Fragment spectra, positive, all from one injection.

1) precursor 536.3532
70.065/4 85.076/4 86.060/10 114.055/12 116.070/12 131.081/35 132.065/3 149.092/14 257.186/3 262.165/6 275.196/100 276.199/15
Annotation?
Low-mass fragments fit 149.092 C5H13N2O3+, 131.081 C5H11N2O2+, 114.055 C5H8NO2+. Formula: undetermined. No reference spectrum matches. Elutes at 351 s.

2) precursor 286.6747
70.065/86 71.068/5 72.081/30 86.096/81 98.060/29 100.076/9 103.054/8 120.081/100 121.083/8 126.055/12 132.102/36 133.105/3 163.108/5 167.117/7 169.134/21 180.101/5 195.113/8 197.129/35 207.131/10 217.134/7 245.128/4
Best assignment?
Low-mass fragments fit 86.096 C5H12N+, 72.081 C4H10N+, 70.065 C4H8N+. Formula: undetermined. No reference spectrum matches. Elutes at 365 s.

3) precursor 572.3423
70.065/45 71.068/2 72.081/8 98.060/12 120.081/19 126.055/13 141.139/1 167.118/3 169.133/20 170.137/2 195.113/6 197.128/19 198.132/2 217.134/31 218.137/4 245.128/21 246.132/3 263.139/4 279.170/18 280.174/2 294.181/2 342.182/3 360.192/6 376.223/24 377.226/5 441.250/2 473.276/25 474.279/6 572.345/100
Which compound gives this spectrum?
Tentatively CC(C)CC(NC(=O)C(Cc1ccccc1)NC(=O)C1CCCN1C(=O)C1CCCN1C(=O)C(N)C(C)C)C(=O)O or a related isomer (C30H45N5O6, [M+H]+). Elutes at 371 s.
Ranked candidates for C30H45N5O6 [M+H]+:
CC(C)CC(NC(=O)C(Cc1ccccc1)NC(=O)C1CCCN1C(=O)C1CCCN1C(=O)C(N)C(C)C)C(=O)O: 0.62
other: 0.38

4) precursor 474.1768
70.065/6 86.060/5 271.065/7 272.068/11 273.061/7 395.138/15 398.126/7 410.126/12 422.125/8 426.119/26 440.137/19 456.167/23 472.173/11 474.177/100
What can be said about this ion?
Neutral losses: H2O to 456.167. Likely formula C25H23N5O5 ([M+H]+, ion C25H24N5O5+). Elutes at 381 s.

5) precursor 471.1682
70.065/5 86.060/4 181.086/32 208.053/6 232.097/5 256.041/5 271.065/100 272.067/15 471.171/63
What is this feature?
Tentative composition C23H27N4O5S+. Elutes at 382 s.

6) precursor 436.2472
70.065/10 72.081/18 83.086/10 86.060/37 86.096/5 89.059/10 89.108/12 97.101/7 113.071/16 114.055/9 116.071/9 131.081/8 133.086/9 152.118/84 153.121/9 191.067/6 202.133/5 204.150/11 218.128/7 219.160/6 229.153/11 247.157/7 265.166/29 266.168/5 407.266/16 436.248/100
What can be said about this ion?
Low-mass fragments fit 152.118 C8H14N3+, 86.060 C4H8NO+, 72.081 C4H10N+. Formula: undetermined. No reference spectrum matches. Elutes at 383 s.

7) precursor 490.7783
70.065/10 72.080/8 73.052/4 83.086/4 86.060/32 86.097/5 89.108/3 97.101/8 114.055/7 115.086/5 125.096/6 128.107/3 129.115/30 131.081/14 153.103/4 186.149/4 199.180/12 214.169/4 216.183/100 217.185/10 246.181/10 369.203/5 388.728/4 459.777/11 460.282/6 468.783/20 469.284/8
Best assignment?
Low-mass fragments fit 131.081 C5H11N2O2+, 86.060 C4H8NO+, 70.065 C4H8N+. Formula: undetermined. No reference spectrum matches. Elutes at 395 s.

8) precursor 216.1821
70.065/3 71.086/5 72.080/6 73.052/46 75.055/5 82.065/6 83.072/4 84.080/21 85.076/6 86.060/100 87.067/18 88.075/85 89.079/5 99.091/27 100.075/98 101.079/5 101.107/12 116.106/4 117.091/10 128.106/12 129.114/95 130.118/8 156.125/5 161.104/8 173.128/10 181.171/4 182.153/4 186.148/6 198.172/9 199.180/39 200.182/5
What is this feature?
Low-mass fragments fit 101.107 C5H13N2+, 99.091 C5H11N2+, 85.076 C4H9N2+. Formula candidates: C9H22N5O+ (score 0.48, explains 78%). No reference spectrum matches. Elutes at 405 s.

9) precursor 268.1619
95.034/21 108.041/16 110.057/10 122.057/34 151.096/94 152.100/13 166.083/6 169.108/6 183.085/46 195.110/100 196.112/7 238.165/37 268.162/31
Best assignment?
Likely formula C11H23N3O3 ([M+Na]+, ion C11H23N3NaO3+). This ion alone may not settle the call. Elutes at 406 s.

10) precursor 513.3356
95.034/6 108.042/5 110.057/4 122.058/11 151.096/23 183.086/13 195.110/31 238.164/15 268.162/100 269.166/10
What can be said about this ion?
Tentative composition C22H46N6NaO6+. This ion alone may not settle the call. Elutes at 407 s.

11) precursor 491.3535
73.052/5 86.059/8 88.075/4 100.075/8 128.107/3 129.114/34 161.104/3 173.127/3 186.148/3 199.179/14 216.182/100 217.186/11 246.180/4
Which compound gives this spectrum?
Tentative composition C22H47N6O6+. This ion alone may not settle the call. Elutes at 408 s.

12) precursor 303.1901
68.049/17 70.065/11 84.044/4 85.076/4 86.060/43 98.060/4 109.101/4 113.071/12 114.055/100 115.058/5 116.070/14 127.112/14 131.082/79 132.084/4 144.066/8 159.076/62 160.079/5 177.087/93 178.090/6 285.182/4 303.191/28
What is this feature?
Likely formula C14H26N2O5 ([M+H]+, ion C14H27N2O5+). Elutes at 414 s.

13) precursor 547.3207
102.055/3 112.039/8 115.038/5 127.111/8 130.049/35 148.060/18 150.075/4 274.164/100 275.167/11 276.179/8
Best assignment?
Tentative composition C26H47N2O10+. Elutes at 419 s.

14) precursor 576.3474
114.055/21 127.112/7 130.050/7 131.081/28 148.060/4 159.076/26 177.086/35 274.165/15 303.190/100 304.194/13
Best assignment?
Low-mass fragments fit 159.076 C6H11N2O3+, 131.081 C5H11N2O2+, 114.055 C5H8NO2+. Formula: undetermined. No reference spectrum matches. Elutes at 419 s.

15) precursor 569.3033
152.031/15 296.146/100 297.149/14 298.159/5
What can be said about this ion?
Tentative composition C26H46N2NaO10+. This ion alone may not settle the call. Elutes at 419 s.

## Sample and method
Species: Burkholderia cenocepacia
Acquired on: impact II
Method: positive mode, impact II
Medium: M9 minimal medium
Extract: C18 SPE
Strain: K56-2
Genotype: hmgA mutant (pyomelanin-producing)
Title: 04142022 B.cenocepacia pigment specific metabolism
